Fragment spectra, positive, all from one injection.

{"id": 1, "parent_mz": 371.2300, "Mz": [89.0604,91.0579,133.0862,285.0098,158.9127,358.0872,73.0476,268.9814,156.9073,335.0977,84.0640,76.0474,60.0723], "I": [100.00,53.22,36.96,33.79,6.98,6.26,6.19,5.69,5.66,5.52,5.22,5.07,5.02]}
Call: Tentative composition C16H35O9+. This ion alone may not settle the call. It comes off at 1032 s.
Peak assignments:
m/z 89.0604 C4H9O2+
m/z 133.0862 C6H13O3+

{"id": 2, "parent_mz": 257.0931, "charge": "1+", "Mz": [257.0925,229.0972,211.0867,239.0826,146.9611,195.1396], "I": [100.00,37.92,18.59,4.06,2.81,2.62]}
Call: Tentative composition C14H13N2O3+. A better scan would help confirm this. It comes off at 1039 s.

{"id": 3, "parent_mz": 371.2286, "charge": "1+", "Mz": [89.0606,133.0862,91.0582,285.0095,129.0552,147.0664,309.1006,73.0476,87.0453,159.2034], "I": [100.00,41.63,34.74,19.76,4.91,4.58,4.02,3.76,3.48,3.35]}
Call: [M+H]+ of C16H34O9, probably Octaethylene glycol, OCCOCCOCCOCCOCCOCCOCCOCCO. It comes off at 1037 s.
Peak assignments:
m/z 89.0606 C4H9O2+
m/z 129.0552 C6H9O3+
m/z 133.0862 C6H13O3+
m/z 147.0664 C6H11O4+
Chance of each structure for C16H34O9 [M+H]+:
Octaethylene glycol, OCCOCCOCCOCCOCCOCCOCCOCCO, p=0.87
something else, p=0.13

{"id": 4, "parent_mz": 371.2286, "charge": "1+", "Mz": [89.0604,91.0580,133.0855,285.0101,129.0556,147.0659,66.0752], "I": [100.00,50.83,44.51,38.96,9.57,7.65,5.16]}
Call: Ion formula C16H35O9+; adduct and structure open. This ion alone may not settle the call. It comes off at 1034 s.

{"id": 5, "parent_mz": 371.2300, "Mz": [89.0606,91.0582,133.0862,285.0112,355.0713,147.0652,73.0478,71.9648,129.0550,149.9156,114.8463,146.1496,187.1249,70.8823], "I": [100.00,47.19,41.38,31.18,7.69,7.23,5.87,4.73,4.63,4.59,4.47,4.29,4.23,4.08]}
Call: Tentative composition C16H35O9+. This ion alone may not settle the call. It comes off at 1035 s.
Peak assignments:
m/z 89.0606 C4H9O2+
m/z 129.0550 C6H9O3+
m/z 133.0862 C6H13O3+
m/z 147.0652 C6H11O4+

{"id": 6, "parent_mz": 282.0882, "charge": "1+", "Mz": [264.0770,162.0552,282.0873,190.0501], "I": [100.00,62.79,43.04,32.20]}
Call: Likely formula C15H11N3O3 ([M+H]+, ion C15H12N3O3+). It comes off at 1038 s.

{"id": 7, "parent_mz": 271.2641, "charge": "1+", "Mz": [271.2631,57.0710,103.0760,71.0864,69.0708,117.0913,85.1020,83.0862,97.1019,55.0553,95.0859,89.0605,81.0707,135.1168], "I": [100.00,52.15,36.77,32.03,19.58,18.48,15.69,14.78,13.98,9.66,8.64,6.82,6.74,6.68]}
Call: Low-mass fragments fit 103.0760 C5H11O2+, 97.1019 C7H13+, 89.0605 C4H9O2+, 85.1020 C6H13+, 83.0862 C6H11+, 71.0864 C5H11+, 69.0708 C5H9+. It comes off at 1032 s.

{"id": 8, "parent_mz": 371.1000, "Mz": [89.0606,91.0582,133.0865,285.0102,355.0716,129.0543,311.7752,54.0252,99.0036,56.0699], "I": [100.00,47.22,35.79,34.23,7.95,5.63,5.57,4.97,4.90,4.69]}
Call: Low-mass fragments fit 133.0865 C6H13O3+, 89.0606 C4H9O2+. It comes off at 1036 s.

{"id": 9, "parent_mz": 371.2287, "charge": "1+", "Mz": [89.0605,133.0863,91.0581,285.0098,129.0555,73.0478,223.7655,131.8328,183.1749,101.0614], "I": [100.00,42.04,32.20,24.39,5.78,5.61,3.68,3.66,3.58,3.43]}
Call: [M+H]+ of C16H34O9, probably Octaethylene glycol, OCCOCCOCCOCCOCCOCCOCCOCCO. It comes off at 1038 s.
Peak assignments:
m/z 89.0605 C4H9O2+
m/z 129.0555 C6H9O3+
m/z 133.0863 C6H13O3+
Chance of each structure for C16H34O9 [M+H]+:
Octaethylene glycol, OCCOCCOCCOCCOCCOCCOCCOCCO, p=0.87
something else, p=0.13

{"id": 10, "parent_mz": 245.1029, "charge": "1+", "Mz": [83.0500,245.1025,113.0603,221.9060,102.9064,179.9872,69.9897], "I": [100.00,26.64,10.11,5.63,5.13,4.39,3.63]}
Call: Tentative composition C11H17O6+. It comes off at 1038 s.
Peak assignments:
m/z 83.0500 C5H7O+ loss of C6H10O5
m/z 113.0603 C6H9O2+ loss of C5H8O4
m/z 245.1025 C11H17O6+ precursor

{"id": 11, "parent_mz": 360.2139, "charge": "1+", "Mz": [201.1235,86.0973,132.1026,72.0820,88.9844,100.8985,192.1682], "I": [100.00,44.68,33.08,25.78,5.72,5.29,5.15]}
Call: Likely formula C16H29N3O6 ([M+H]+, ion C16H30N3O6+). It comes off at 1034 s.
Peak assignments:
m/z 72.0820 C4H10N+
m/z 86.0973 C5H12N+
m/z 132.1026 C6H14NO2+

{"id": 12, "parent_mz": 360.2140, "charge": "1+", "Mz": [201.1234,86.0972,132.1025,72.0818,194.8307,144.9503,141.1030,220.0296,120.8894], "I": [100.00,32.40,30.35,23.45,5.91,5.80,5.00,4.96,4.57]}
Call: Ion formula C16H30N3O6+; adduct and structure open. A better scan would help confirm this. It comes off at 1035 s.

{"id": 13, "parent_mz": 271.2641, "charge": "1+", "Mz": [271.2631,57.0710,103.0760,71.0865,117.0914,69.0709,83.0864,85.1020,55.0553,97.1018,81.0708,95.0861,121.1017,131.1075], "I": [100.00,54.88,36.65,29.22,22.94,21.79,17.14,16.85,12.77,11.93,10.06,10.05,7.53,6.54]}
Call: Low-mass fragments fit 131.1075 C7H15O2+, 117.0914 C6H13O2+, 103.0760 C5H11O2+, 97.1018 C7H13+, 85.1020 C6H13+, 83.0864 C6H11+, 71.0865 C5H11+, 69.0709 C5H9+. It comes off at 1033 s.

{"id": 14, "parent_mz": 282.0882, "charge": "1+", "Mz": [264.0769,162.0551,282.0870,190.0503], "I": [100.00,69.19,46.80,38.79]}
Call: Likely formula C15H11N3O3 ([M+H]+, ion C15H12N3O3+). It comes off at 1032 s.
Peak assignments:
m/z 162.0551 C9H8NO2+ loss of C6H4N2O
m/z 190.0503 C10H8NO3+ loss of C5H4N2
m/z 282.0870 C15H12N3O3+ precursor
Chance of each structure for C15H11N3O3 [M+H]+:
O=C(Nc1ncccc1O)c1cc(=O)c2ccccc2[nH]1 (in silico), p=0.07
O=C(Nc1ncccc1O)c1cc2ccccc2c(=O)[nH]1 (in silico), p=0.06
something else, p=0.87

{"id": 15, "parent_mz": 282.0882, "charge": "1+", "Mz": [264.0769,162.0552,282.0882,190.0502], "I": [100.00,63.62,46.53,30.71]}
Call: Likely formula C15H11N3O3 ([M+H]+, ion C15H12N3O3+). It comes off at 1035 s.

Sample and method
Organism or sample type: Streptomyces coelicolor
Acquired on: Diones UltiMate 3000
Preparation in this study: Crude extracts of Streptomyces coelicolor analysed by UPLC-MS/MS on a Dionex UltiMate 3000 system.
Project: Streptomyces data August 2019
